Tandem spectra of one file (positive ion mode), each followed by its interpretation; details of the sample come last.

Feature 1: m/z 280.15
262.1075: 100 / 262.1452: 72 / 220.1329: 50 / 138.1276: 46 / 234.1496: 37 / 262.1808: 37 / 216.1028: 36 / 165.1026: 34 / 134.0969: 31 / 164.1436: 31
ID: Low-mass fragments fit 165.1026 C9H13N2O+, 164.1436 C11H18N+, 138.1276 C9H16N+, 134.0969 C9H12N+. tR 42 s.

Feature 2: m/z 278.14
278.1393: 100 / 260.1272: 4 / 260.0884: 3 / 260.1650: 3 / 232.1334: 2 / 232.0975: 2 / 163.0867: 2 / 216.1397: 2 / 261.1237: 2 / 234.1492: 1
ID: No confident match or formula. tR 43 s.

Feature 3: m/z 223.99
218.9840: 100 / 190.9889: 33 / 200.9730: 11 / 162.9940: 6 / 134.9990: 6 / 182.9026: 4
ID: Likely metal adduct ion. (p = 0.58). tR 34 s.

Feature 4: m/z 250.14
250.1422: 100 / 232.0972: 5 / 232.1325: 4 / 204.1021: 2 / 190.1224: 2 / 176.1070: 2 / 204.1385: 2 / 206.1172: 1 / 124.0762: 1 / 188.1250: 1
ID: Low-mass fragments fit 124.0762 C7H10NO+. tR 40 s.

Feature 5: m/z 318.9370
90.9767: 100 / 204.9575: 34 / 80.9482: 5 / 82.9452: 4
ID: Likely inorganic or metal-containing ion. (p = 0.80). tR 36 s.

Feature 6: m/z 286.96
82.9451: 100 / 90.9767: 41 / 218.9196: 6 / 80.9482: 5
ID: Likely inorganic or metal-containing ion. (p = 0.80). tR 35 s.

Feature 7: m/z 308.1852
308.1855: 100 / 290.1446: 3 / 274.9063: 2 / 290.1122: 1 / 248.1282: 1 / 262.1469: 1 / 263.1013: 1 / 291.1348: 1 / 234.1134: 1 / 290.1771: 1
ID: No confident match or formula. tR 43 s.

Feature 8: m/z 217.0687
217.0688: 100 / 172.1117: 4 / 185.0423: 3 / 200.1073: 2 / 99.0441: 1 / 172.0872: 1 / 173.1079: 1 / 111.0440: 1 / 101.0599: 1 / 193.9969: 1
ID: Likely inorganic or metal-containing ion. This scan alone may not settle the call. (p = 0.78). tR 38 s.

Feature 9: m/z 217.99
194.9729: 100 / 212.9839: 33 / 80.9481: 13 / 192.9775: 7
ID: Likely inorganic or metal-containing ion. (p = 0.80). tR 35 s.

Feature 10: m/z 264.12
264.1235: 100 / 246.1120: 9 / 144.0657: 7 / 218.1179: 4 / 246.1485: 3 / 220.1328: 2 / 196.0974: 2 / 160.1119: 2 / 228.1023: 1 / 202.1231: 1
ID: Low-mass fragments fit 144.0657 C6H10NO3+. tR 41 s.

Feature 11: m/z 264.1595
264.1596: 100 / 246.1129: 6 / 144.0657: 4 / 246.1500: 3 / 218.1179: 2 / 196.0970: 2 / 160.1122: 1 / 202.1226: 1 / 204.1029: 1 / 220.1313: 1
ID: Low-mass fragments fit 160.1122 C11H14N+, 144.0657 C6H10NO3+. tR 40 s.

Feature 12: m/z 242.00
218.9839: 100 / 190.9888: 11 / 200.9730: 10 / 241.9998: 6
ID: Likely inorganic or metal-containing ion. (p = 0.80). tR 34 s.

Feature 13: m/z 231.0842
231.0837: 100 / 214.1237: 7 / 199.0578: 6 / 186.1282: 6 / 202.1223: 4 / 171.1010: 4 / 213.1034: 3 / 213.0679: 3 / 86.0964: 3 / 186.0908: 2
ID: Unassigned. tR 39 s.

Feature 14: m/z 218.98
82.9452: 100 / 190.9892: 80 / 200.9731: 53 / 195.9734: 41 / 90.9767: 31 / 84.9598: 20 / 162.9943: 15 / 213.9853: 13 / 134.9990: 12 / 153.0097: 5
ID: Likely inorganic or metal-containing ion. This scan alone may not settle the call. (p = 0.78). tR 34 s.

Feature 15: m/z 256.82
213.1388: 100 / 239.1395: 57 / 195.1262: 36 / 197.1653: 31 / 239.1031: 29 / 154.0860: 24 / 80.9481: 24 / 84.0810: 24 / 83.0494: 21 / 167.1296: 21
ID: Likely inorganic or metal-containing ion. This scan alone may not settle the call. (p = 0.76). tR 38 s.

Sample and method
Source given for the study: environmental samples
MS platform: Q Exactive
Sample metadata: latitude and longitude as deposited: 34.85 N, 121.49 W; method: C18 reverse phase, positive ESI, Q Exactive; material: seawater dissolved organic matter; extract: PPL solid-phase extraction, methanol elution
Data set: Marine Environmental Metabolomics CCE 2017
